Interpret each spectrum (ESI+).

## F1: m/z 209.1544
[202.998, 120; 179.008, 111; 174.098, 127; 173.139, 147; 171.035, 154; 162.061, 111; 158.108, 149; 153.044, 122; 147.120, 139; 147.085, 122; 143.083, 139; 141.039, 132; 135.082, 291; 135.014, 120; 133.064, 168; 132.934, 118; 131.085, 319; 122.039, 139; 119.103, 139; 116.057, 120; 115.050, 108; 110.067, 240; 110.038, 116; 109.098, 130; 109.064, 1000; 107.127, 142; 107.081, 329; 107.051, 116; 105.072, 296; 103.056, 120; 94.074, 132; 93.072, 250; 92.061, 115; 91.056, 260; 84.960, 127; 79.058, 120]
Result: Best ion formula, uncertain: C13H21O2+. Some main peaks are unassigned, so the spectrum may be mixed. Eluted at 249 s.

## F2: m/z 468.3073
[468.307, 307 C24H42N3O6+ precursor; 466.295, 191; 453.293, 138; 395.218, 144 C20H31N2O6+ (C4H11N lost); 386.040, 194; 385.040, 523; 369.071, 183; 367.025, 133; 356.155, 156; 351.185, 170; 327.124, 134; 307.134, 137; 287.202, 154 C19H27O2+; 285.123, 167; 269.191, 148; 230.085, 147; 229.124, 138 C15H17O2+; 209.134, 169 C16H17+; 199.180, 208 C11H23N2O+; 185.132, 220 C14H17+; 180.103, 656 C10H14NO2+; 175.116, 144; 164.008, 134; 161.136, 140; 159.085, 140; 157.096, 151 C7H13N2O2+; 156.077, 801 C6H10N3O2+; 153.120, 158; 140.068, 135; 132.077, 166 C4H10N3O2+; 130.084, 159; 125.095, 176; 120.080, 326 C8H10N+; 111.075, 156; 110.070, 1000 C5H8N3+; 86.096, 221 C5H12N+]
Result: Best ion formula, uncertain: C24H42N3O6+. A better scan would help confirm this. Eluted at 249 s.

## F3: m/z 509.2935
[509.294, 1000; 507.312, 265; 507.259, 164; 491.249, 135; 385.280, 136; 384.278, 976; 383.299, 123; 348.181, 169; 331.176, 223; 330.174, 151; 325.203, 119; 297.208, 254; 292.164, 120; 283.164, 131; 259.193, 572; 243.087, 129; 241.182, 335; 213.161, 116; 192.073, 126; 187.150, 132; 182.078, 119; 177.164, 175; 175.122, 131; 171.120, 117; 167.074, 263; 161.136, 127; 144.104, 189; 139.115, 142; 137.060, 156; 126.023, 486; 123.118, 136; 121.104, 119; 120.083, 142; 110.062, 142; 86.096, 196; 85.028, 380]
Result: Fragments with one fitting formula: 123.118 C9H15+, 86.096 C5H12N+. Commonly read as 86.096 (leucine or isoleucine immonium), though other structures fit. Formula: undetermined. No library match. Eluted at 250 s.

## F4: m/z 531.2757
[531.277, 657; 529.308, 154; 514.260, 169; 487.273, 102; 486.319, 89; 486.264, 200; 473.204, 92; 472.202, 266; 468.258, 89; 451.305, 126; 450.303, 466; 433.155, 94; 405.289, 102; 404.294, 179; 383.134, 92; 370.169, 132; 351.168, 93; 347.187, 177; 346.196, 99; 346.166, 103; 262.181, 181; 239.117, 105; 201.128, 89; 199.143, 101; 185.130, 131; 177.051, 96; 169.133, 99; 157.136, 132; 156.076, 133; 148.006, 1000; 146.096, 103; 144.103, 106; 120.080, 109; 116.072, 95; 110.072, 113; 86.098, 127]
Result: Best ion formula, uncertain: C22H39N6O9+. This spectrum alone may not be enough to confirm it. Eluted at 250 s.

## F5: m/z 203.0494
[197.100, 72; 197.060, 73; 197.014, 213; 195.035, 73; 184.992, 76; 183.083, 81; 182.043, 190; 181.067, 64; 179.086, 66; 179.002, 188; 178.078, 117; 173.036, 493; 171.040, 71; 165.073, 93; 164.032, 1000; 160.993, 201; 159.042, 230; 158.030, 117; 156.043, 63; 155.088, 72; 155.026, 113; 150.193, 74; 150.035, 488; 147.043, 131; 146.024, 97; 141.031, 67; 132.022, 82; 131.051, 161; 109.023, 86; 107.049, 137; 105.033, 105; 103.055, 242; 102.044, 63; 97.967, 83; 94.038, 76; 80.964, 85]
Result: Formula: undetermined. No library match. Eluted at 251 s.

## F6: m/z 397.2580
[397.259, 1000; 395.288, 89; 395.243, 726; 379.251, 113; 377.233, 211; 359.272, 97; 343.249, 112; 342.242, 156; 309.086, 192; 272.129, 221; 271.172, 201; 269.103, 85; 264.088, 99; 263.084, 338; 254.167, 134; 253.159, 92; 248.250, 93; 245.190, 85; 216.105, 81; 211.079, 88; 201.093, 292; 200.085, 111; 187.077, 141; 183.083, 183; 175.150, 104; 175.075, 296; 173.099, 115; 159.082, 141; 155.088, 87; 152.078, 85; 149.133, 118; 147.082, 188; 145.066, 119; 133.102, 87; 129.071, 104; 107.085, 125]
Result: Best ion formula, uncertain: C22H37O6+. Eluted at 251 s.

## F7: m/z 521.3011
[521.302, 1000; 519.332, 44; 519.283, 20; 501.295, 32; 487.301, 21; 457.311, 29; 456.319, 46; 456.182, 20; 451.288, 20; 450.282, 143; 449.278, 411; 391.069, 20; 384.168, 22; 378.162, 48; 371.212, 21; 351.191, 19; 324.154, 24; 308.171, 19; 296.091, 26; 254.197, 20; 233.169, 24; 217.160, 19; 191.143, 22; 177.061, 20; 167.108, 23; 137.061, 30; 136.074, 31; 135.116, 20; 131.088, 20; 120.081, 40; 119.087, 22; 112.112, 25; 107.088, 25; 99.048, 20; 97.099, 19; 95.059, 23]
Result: Fragments with one fitting formula: 137.061 C8H9O2+, 120.081 C8H10N+, 119.087 C9H11+, 112.112 C7H14N+. Formula: undetermined. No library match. Eluted at 255 s.

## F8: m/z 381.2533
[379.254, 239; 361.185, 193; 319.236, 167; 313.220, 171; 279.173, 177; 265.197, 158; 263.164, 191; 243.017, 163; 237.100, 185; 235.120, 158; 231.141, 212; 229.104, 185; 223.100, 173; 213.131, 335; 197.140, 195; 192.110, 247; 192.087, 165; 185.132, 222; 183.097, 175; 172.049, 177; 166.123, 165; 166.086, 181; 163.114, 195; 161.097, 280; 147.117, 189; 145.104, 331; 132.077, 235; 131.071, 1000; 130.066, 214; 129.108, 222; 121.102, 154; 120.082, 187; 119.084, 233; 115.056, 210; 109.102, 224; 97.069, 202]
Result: Best ion formula, uncertain: C24H33N2O2+. Eluted at 257 s.

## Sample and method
Organism: Mus musculus
Acquired on: maXis
This injection: treatment stage: Treatment; method: C18 reverse phase, positive ESI LC-MS/MS; material: feces; treatment: pHMO in drinking water; time: day of treatment: d1
Repository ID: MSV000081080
